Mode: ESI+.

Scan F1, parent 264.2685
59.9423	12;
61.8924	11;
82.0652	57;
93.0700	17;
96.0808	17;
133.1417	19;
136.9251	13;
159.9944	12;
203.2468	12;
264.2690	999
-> Ion formula probably C18H34N+. Possibly formed in the source. Estimated probability 0.85.
Assigned peaks: 264.2690 = C18H34N+ (precursor); 96.0808 = C6H10N+ (loss of C12H24); 93.0700 = C7H9+ (loss of C11H25N); 82.0652 = C5H8N+ (loss of C13H26)

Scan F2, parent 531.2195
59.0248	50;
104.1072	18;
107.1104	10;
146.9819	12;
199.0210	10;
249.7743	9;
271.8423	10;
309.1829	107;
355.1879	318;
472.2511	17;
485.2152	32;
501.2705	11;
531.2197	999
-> Likely formula C26H36O10 ([M+Na]+, ion C26H36NaO10+). Estimated probability 0.86.
Assigned peaks: 531.2197 = C26H36NaO10+ (precursor); 485.2152 = C25H34NaO8+ (loss of CH2O2); 355.1879 = C20H28NaO4+ (loss of C6H8O6); 309.1829 = C19H26NaO2+

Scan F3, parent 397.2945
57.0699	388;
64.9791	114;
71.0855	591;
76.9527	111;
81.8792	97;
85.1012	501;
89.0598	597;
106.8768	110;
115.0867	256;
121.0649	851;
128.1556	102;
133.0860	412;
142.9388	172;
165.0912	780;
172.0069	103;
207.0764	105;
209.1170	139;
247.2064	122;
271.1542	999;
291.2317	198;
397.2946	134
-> Tentatively nonoxynol 4, CCCCCCCCCc1ccc(OCCOCCOCCOCCO)cc1 or a related isomer (C23H40O5, [M+H]+). Estimated probability 0.51.
Structure candidates for C23H40O5 [M+H]+, most likely first: CCCCCCC(C)(C)c1ccc(OCCOCCOCCOCCO)cc1, p=8%; nonoxynol 4, CCCCCCCCCc1ccc(OCCOCCOCCOCCO)cc1, p=7%; none of these, p=85%
Assigned peaks: 397.2946 = C23H41O5+ (precursor); 291.2317 = C19H31O2+ (loss of C4H10O3); 271.1542 = C14H23O5+ (loss of C9H18); 247.2064 = C17H27O+ (loss of C6H14O4); 209.1170 = C12H17O3+ (loss of C11H24O2); 165.0912 = C10H13O2+; 121.0649 = C8H9O+; 85.1012 = C6H13+; 71.0855 = C5H11+; 57.0699 = C4H9+

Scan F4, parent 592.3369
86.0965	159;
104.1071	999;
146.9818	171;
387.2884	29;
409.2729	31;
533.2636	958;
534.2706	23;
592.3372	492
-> Tentatively the lipid LPC 22:5 (C30H52NO7P, [M+Na]+). Estimated probability 0.57.
Assigned peaks: 592.3372 = C30H52NNaO7P+ (precursor); 533.2636 = C27H43NaO7P+ (loss of C3H9N); 146.9818 = C2H5NaO4P+; 104.1071 = C5H14NO+; 86.0965 = C5H12N+

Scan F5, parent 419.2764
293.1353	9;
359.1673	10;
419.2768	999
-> Composition C23H40NaO5+; not identified further. This ion alone may not settle the call.

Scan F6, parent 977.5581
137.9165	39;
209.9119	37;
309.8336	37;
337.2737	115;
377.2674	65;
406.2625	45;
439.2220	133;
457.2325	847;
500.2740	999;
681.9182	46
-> Ion formula probably C46H88N2NaO14P2+. Likely class: Glycerophospholipids. Estimated probability 0.88.
Assigned peaks: 500.2740 = C23H44NNaO7P+; 377.2674 = C21H38NaO4+

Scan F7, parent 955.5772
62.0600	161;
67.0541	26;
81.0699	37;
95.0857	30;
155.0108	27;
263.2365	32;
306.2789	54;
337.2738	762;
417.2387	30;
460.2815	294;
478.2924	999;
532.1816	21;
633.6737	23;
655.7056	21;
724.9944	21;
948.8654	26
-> Ion formula probably C46H89N2O14P2+. Likely class: Glycerophospholipids. Estimated probability 0.82.
Assigned peaks: 478.2924 = C23H45NO7P+; 460.2815 = C23H43NO6P+; 337.2738 = C21H37O3+; 306.2789 = C20H36NO+; 62.0600 = C2H8NO+

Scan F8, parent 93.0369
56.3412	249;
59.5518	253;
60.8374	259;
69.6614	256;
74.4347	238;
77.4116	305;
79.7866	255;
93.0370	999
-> Composition C3H9OS+; not identified further. Possibly formed in the source. Much of the strong signal is not assigned to this ion.

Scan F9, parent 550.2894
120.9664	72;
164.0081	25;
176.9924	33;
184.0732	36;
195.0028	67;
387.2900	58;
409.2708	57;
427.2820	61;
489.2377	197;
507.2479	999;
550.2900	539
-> Probably LPE 22:5, C27H46NO7P, as [M+Na]+. Estimated probability 0.89.
Assigned peaks: 550.2900 = C27H46NNaO7P+ (precursor); 507.2479 = C25H41NaO7P+ (loss of C2H5N); 489.2377 = C25H39NaO6P+ (loss of C2H7NO); 409.2708 = C25H38NaO3+ (loss of C2H8NO4P); 387.2900 = C25H39O3+ (loss of C2H7NNaO4P); 195.0028 = C3H9NaO6P+

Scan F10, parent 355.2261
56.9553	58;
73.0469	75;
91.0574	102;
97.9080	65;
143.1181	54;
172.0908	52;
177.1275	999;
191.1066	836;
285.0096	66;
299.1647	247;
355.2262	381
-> Likely formula C23H30O3 ([M+H]+, ion C23H31O3+). Estimated probability 0.84.
Assigned peaks: 355.2262 = C23H31O3+ (precursor); 299.1647 = C19H23O3+ (loss of C4H8); 191.1066 = C12H15O2+ (loss of C11H16O); 177.1275 = C12H17O+ (loss of C11H14O2)

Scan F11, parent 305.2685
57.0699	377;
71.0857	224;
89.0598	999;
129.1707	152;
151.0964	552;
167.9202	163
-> Tentatively 2-[2-(2-undecoxyethoxy)ethoxy]ethanol, CCCCCCCCCCCOCCOCCOCCO or a related isomer (C17H36O4, [M+H]+). Likely class: Organooxygen compounds. Estimated probability 0.68.
Structure candidates for C17H36O4 [M+H]+, most likely first: 2-[2-(2-undecoxyethoxy)ethoxy]ethanol, CCCCCCCCCCCOCCOCCOCCO, p=68%; 2-[2-[2-(2-methyldecoxy)ethoxy]ethoxy]ethanol, CCCCCCCCC(C)COCCOCCOCCO, p=4%; none of these, p=28%
Assigned peaks: 151.0964 = C6H15O4+ (loss of C11H22); 71.0857 = C5H11+; 57.0699 = C4H9+

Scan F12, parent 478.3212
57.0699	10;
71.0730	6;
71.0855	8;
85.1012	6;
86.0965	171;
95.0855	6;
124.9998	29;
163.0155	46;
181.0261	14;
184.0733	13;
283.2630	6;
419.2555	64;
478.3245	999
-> Fragments with one fitting formula: 86.0965 C5H12N+, 57.0699 C4H9+.

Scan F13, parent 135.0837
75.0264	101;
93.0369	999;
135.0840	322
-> Composition C6H15OS+; not identified further. Estimated probability 1.00.
Assigned peaks: 135.0840 = C6H15OS+ (precursor); 93.0369 = C3H9OS+ (loss of C3H6); 75.0264 = C3H7S+ (loss of C3H8O)

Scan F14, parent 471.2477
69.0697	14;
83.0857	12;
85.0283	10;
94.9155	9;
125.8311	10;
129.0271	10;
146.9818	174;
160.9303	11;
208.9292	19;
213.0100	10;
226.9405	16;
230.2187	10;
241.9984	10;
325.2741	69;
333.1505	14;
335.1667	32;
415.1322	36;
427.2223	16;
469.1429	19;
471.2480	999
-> Fragments with one fitting formula: 85.0283 C4H5O2+, 83.0857 C6H11+, 69.0697 C5H9+.

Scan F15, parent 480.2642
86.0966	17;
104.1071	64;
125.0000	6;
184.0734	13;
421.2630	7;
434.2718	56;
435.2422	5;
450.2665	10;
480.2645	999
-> Fragments with one fitting formula: 104.1071 C5H14NO+, 86.0966 C5H12N+. Tentative formulas, best first: C22H44NO6P2+ (100% of fragment height).

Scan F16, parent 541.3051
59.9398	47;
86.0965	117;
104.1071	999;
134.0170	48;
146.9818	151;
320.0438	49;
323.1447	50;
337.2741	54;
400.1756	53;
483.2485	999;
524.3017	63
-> Fragments with one fitting formula: 104.1071 C5H14NO+, 86.0965 C5H12N+.

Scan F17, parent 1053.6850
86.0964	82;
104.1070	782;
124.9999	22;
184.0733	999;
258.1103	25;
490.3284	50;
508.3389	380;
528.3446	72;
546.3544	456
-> Fragments with one fitting formula: 104.1070 C5H14NO+, 86.0964 C5H12N+.

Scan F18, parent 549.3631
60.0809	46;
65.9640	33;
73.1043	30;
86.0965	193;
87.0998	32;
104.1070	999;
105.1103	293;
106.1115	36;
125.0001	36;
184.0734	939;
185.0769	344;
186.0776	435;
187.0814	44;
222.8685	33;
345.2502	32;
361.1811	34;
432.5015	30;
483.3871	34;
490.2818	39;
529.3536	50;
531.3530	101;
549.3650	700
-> Mass differences fit H2O to 531.3530. Fragments with one fitting formula: 104.1070 C5H14NO+, 86.0965 C5H12N+.

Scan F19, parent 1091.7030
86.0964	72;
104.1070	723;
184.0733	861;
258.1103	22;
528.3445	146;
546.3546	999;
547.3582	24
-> Composition C56H105N2O14P2+; not identified further. Likely class: Glycerophospholipids. This ion alone may not settle the call. Estimated probability 0.98.
Assigned peaks: 184.0733 = C5H15NO4P+; 104.1070 = C5H14NO+; 86.0964 = C5H12N+

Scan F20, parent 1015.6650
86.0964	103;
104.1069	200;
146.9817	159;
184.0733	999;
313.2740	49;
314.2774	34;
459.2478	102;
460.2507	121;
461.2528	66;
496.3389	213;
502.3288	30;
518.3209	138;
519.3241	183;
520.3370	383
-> Fragments with one fitting formula: 104.1069 C5H14NO+, 86.0964 C5H12N+.

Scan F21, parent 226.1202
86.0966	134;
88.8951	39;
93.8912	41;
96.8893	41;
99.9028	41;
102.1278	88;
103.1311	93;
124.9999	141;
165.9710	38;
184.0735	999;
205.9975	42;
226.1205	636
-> Mass differences fit C3H6 to 184.0735. Tentative formulas, best first: C8H21NO4P+ (57% of fragment height). Under C8H21NO4P+: fragment formulas: 184.0735 C5H15NO4P+, 124.9999 C2H6O4P+, 102.1278 C6H16N+, 86.0966 C5H12N+.

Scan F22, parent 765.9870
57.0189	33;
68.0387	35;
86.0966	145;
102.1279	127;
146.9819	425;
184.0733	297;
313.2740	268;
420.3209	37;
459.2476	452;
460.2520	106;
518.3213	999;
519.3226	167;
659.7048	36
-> Fragments with one fitting formula: 102.1279 C6H16N+, 86.0966 C5H12N+.
